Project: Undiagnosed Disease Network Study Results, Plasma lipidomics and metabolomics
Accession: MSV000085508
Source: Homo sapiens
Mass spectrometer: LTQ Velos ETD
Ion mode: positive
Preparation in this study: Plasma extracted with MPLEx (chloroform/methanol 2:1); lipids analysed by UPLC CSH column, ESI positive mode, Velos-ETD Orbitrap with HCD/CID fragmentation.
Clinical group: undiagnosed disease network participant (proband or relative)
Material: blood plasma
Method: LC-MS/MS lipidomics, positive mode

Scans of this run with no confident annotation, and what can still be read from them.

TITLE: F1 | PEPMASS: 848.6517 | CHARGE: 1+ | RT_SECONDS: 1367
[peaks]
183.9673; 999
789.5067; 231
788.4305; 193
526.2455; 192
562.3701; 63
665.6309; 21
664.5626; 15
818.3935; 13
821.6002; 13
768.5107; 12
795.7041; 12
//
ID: Tentative composition C50H91NO7P+. This scan alone may not settle the call. Much of the strong signal is not assigned to this ion.

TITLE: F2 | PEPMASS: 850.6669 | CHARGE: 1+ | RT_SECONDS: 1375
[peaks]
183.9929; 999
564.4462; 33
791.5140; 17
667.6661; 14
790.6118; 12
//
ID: Tentatively the lipid PC 42:3 (C50H94NO8P, [M+H-H2O]+).
Fragment ions: 183.9929 C7H5O4P+•

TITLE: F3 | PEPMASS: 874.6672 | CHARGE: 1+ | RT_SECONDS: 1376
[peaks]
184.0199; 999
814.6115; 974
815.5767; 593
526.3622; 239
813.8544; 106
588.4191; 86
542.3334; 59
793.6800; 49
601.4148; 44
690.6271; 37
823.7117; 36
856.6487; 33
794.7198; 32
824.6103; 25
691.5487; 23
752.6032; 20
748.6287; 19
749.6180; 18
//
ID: Tentative composition C52H93NO7P+. This scan alone may not settle the call.

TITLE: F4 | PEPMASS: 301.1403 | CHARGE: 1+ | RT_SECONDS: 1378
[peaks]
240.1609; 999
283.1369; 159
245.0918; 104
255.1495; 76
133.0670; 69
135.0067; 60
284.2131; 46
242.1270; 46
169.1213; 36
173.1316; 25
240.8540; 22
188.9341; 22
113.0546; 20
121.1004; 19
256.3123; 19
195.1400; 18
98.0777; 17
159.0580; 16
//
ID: Ion formula C16H22NaO4+; adduct and structure open. Another ion of the same compound would help confirm this. Much of the strong signal is not assigned to this ion.

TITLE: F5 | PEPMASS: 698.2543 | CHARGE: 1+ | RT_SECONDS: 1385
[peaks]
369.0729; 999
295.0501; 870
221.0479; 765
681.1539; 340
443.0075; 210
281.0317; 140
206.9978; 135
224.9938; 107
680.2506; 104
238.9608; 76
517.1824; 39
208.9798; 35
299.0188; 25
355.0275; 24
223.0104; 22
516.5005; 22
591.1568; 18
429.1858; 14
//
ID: Likely siloxane background ion. This scan alone may not settle the call.

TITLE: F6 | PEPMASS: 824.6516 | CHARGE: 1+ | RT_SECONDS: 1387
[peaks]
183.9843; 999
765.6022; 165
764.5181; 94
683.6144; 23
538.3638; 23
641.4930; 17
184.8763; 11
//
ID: Tentative composition C48H91NO7P+. Much of the strong signal is not assigned to this ion.

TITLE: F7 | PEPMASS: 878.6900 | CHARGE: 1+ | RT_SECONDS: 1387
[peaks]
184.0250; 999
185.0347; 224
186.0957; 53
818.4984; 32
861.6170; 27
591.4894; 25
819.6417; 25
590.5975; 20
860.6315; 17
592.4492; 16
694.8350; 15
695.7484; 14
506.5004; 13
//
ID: Tentative composition C52H95NO7P+. What was isolated is the M+2 isotope of that ion.

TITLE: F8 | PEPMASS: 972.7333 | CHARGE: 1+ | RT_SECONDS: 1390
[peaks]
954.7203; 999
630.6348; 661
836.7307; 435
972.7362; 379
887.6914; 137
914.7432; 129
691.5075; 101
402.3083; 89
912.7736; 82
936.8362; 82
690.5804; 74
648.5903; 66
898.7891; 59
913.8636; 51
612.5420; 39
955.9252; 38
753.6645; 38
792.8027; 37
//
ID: Tentative composition C54H102NO13+.
